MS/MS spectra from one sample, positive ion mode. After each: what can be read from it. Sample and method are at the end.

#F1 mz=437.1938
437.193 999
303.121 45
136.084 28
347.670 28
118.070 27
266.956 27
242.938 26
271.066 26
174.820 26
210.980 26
Tentative composition C24H30NaO6+. A better scan would help confirm this. Retention 6.1 min.

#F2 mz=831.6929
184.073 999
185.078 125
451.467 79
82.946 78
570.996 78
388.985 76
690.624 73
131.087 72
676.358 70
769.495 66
Tentative composition C47H96N2O7P+. Retention 7.8 min.
Assigned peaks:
- m/z 184.073 C5H15NO4P+

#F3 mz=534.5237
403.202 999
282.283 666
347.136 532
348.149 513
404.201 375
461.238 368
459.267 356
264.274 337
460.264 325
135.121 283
Tentative composition C35H68NO2+. A better scan would help confirm this. Some main peaks are unassigned, so the spectrum may be mixed. Retention 9.6 min.

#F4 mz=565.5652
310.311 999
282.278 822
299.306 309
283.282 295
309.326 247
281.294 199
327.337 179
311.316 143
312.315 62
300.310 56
Likely N-[2-(hexadecanoylamino)ethyl]octadecanamide, CCCCCCCCCCCCCCCCCC(=O)NCCNC(=O)CCCCCCCCCCCCCCC or a close isomer (C36H72N2O2, [M+H]+). Estimated probability 0.71. Retention 10.2 min.
Assigned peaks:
- m/z 281.294 C18H37N2+
- m/z 282.278 C18H36NO+
- m/z 299.306 C18H39N2O+
- m/z 309.326 C20H41N2+
- m/z 310.311 C20H40NO+
- m/z 327.337 C20H43N2O+
Structure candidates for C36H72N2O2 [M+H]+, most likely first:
- 71% N-[2-(hexadecanoylamino)ethyl]octadecanamide, CCCCCCCCCCCCCCCCCC(=O)NCCNC(=O)CCCCCCCCCCCCCCC
- 29% none of these

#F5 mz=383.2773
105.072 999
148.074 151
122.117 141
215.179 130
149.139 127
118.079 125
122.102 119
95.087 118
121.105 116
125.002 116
Small ions: 149.139 C5H17N4O+, 95.087 C7H11+. Retention 9.5 min.

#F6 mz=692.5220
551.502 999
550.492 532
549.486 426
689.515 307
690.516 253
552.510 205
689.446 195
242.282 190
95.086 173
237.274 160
Tentative composition C37H75NO8P+. Estimated probability 0.81. Retention 10.0 min.
Assigned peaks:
- m/z 95.086 C7H11+
- m/z 549.486 C35H65O4+
- m/z 550.492 C31H69NO4P+
- m/z 551.502 C35H67O4+

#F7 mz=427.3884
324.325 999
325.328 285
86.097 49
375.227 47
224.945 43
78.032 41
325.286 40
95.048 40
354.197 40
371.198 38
C25H51N2O3+; most likely C25H50N2O3 as [M+H]+. No structure assigned. A better scan would help confirm this. Estimated probability 0.91. Retention 7.4 min.
Assigned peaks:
- m/z 86.097 C5H12N+
- m/z 324.325 C21H42NO+
- m/z 325.286 C19H37N2O2+
Structure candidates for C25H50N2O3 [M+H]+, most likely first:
- 35% carboxymethyl-dimethyl-[3-(octadecanoylamino)propyl]azanium, CCCCCCCCCCCCCCCCCC(=O)NCCC[N+](C)(C)CC(=O)[O-]
- 4% CC(C)CCCCCCCCCCCCCCC(=O)NCCC[N+](C)(C)CC(=O)[O-]
- 61% none of these

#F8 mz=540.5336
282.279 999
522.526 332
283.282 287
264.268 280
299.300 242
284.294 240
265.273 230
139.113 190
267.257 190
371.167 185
Tentative composition C34H70NO3+. Some main peaks are unassigned, so the spectrum may be mixed. Retention 10.0 min.

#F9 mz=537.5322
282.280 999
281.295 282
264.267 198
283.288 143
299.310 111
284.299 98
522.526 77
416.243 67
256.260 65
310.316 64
Tentative composition C34H69N2O2+. A better scan would help confirm this. Estimated probability 0.73. Retention 10.1 min.
Assigned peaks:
- m/z 264.267 C18H34N+
- m/z 281.295 C18H37N2+
- m/z 282.280 C18H36NO+
Structure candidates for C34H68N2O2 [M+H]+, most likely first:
- 24% N-[2-(hexadecanoylamino)ethyl]hexadecanamide, CCCCCCCCCCCCCCCC(=O)NCCNC(=O)CCCCCCCCCCCCCCC
- 76% none of these

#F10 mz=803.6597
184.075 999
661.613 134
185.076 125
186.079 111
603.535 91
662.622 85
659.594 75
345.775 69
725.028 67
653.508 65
Tentative composition C45H92N2O7P+. Retention 8.9 min.
Assigned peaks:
- m/z 184.075 C12H10NO+
- m/z 662.622 C39H85NO4P+

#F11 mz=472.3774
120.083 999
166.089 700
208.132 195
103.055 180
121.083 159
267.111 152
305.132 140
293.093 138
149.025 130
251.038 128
Tentative composition C30H50NO3+. Some main peaks are unassigned, so the spectrum may be mixed. Retention 9.9 min.

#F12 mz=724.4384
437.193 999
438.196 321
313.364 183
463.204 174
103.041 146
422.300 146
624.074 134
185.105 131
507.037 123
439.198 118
Ranked ion formulas (unconfirmed): C35H67NO12P+ 0.12. Retention 6.1 min.

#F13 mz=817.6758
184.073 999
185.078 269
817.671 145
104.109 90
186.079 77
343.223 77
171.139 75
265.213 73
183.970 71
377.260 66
Tentative composition C46H94N2O7P+. Estimated probability 0.57. Retention 8.1 min.
Assigned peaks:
- m/z 171.139 C10H19O2+
- m/z 184.073 C5H15NO4P+
- m/z 265.213 C12H29N2O4+
- m/z 817.671 C46H94N2O7P+ precursor

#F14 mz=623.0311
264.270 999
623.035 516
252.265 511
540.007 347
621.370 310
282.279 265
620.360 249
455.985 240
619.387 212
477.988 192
Unknown. Retention 10.0 min.

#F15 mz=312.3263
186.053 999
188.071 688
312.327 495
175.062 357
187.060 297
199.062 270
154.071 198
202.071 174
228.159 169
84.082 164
Tentative composition C20H42NO+. A better scan would help confirm this. Some main peaks are unassigned, so the spectrum may be mixed. Retention 9.9 min.

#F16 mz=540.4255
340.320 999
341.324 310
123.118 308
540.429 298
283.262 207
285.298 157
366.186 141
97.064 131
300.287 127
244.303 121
Tentative composition C31H58NO6+. Estimated probability 0.68. Retention 7.9 min.
Assigned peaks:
- m/z 97.064 C6H9O+
- m/z 283.262 C18H35O2+
- m/z 340.320 C21H42NO2+
- m/z 540.429 C31H58NO6+ precursor

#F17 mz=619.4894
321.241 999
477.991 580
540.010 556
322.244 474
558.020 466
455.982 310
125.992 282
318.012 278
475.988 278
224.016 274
Ion formula C36H68NaO6+; adduct and structure open. A better scan would help confirm this. Some main peaks are unassigned, so the spectrum may be mixed. Retention 7.2 min.

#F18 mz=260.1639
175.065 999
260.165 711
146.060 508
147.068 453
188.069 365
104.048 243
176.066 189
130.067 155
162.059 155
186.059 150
Ion formula C16H22NO2+; adduct and structure open. Retention 6.7 min.

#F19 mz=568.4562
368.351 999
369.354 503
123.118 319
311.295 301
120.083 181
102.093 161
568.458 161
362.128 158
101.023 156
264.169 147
Tentative composition C33H62NO6+. Retention 8.6 min.

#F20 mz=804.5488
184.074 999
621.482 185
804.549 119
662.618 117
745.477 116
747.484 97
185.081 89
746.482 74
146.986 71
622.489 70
C46H79NO8P+; most likely C46H78NO8P as [M+H]+. No structure assigned. Estimated probability 0.74. Retention 9.1 min.
Assigned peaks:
- m/z 146.986 C4H4O4P+
- m/z 184.074 C5H15NO4P+
- m/z 185.081 C9H13O4+
- m/z 745.477 C43H70O8P+ (C3H9N lost)
- m/z 746.482 C42H69NO8P+ (C4H10 lost)
- m/z 804.549 C46H79NO8P+ precursor

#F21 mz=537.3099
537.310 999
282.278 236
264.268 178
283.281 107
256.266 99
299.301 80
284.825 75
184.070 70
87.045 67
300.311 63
Tentative composition C31H47NaO4P+. Another ion of the same compound would help confirm this. Retention 9.5 min.

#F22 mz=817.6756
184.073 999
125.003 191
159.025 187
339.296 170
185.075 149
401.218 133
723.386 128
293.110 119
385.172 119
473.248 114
Tentative composition C46H94N2O7P+. A better scan would help confirm this. Estimated probability 0.71. Retention 7.3 min.
Assigned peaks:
- m/z 184.073 C5H15NO4P+
- m/z 401.218 C19H34N2O5P+

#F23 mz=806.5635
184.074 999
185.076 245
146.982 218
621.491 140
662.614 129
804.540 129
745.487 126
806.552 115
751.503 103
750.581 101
A weak lead: PC 38:6, C46H80NO8P, [M+H]+. A better scan would help confirm this. Estimated probability 0.52. Retention 9.1 min.
Assigned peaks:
- m/z 184.074 C5H15NO4P+
- m/z 750.581 C44H81NO6P+ (C2O2 lost)

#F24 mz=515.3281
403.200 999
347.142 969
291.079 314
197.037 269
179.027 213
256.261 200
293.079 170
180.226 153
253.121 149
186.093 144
Tentative composition C31H48O4P+. Estimated probability 0.54. Retention 9.6 min.
Assigned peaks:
- m/z 197.037 C9H10O3P+
- m/z 291.079 C15H16O4P+
- m/z 347.142 C19H24O4P+
- m/z 403.200 C23H32O4P+

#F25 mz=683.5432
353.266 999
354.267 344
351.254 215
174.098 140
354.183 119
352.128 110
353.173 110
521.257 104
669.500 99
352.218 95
Ion formula C38H76NaO8+; adduct and structure open. A better scan would help confirm this. Estimated probability 0.90. Retention 8.3 min.
Assigned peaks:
- m/z 351.254 C21H35O4+

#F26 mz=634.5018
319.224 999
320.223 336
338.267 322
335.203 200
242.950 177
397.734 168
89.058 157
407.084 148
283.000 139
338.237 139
Tentative composition C38H68NO6+. Estimated probability 0.54. Retention 6.9 min.
Assigned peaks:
- m/z 319.224 C20H31O3+
- m/z 320.223 C19H30NO3+
- m/z 335.203 C23H27O2+
- m/z 338.267 C20H36NO3+

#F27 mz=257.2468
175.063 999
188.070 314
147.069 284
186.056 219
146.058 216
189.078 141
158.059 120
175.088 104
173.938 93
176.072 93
Not annotated. Retention 7.3 min.

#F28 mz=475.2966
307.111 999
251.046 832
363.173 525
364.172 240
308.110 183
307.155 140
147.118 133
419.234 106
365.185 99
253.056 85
C28H44O4P+; most likely C28H43O4P as [M+H]+. No structure assigned. A better scan would help confirm this. Estimated probability 0.71. Retention 8.3 min.
Assigned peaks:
- m/z 147.118 C11H15+
- m/z 251.046 C12H12O4P+
- m/z 307.111 C16H20O4P+
- m/z 363.173 C20H28O4P+
- m/z 365.185 C20H30O4P+
- m/z 419.234 C24H36O4P+ (C4H8 lost)
Structure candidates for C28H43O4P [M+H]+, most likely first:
- 15% CC(C)(C)CC(C)(C)c1ccc(OP(=O)(O)Oc2ccc(C(C)(C)CC(C)(C)C)cc2)cc1
- 5% bis(2,4-ditert-butylphenyl) hydrogen phosphate, CC(C)(C)c1ccc(OP(=O)(O)Oc2ccc(C(C)(C)C)cc2C(C)(C)C)c(C(C)(C)C)c1
- 80% none of these

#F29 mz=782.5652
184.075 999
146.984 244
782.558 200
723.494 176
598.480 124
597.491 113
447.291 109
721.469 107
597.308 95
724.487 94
C44H81NO8P+; most likely C44H80NO8P as [M+H]+. No structure assigned. Estimated probability 0.90. Retention 10.2 min.
Assigned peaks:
- m/z 146.984 C4H4O4P+
- m/z 723.494 C41H72O8P+ (C3H9N lost)
- m/z 724.487 C40H71NO8P+ (C4H10 lost)

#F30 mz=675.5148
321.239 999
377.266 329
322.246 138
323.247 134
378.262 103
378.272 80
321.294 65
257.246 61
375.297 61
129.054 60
Ranked ion formulas (unconfirmed): C36H71N2O9+ 0.11. Retention 7.9 min.

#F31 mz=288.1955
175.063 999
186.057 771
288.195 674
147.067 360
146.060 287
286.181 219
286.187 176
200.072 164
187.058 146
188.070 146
Ion formula C18H26NO2+; adduct and structure open. Retention 8.5 min.

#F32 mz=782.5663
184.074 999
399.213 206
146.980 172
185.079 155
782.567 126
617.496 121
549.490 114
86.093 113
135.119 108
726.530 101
Likely the lipid PC 36:4 (C44H80NO8P, [M+H]+). Estimated probability 0.90. Retention 8.9 min.
Assigned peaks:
- m/z 184.074 C5H15NO4P+
- m/z 549.490 C35H65O4+
- m/z 782.567 C44H81NO8P+ precursor

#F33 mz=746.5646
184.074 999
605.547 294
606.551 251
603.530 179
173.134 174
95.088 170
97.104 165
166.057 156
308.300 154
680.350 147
Tentative composition C41H81NO8P+. Estimated probability 0.62. Retention 8.0 min.
Assigned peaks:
- m/z 184.074 C5H15NO4P+
- m/z 605.547 C39H73O4+

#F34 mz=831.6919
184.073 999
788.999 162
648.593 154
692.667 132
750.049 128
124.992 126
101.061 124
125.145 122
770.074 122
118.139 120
Tentative composition C47H96N2O7P+. A better scan would help confirm this. Retention 7.3 min.

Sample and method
Species named by the depositors: Homo sapiens
Mass spectrometer: maXis
Preparation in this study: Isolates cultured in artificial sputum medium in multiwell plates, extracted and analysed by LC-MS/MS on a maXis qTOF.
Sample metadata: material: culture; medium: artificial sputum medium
Data set: CF Strains ASM Media
